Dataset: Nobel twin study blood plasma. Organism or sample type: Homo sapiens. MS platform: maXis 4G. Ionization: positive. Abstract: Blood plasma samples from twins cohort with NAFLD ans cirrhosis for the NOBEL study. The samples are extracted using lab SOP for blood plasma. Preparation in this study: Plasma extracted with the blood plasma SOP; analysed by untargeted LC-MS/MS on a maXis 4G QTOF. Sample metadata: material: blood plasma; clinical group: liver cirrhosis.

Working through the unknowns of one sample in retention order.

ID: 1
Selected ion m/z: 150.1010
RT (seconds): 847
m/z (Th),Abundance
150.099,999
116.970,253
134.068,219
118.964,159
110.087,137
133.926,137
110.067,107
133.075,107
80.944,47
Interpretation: Losses from the precursor: NH3 to 133.075. Fragments with one fitting formula: 133.075 C8H9N2+. No formula scored well. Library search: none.

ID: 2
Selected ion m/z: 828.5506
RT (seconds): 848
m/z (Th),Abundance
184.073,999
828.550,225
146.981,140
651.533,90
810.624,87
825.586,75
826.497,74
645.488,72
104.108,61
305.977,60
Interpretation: Likely formula C48H78NO8P ([M+H]+, ion C48H79NO8P+).
Peak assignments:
- 828.550 C48H79NO8P+ (precursor)
- 651.533 C43H71O4+
- 184.073 C5H15NO4P+

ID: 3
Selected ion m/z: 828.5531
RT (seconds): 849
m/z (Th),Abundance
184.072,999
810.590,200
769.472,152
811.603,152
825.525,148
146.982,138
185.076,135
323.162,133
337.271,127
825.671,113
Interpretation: Likely formula C48H78NO8P ([M+H]+, ion C48H79NO8P+).
Peak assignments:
- 337.271 C21H37O3+
- 323.162 C21H23O3+
- 184.072 C5H15NO4P+
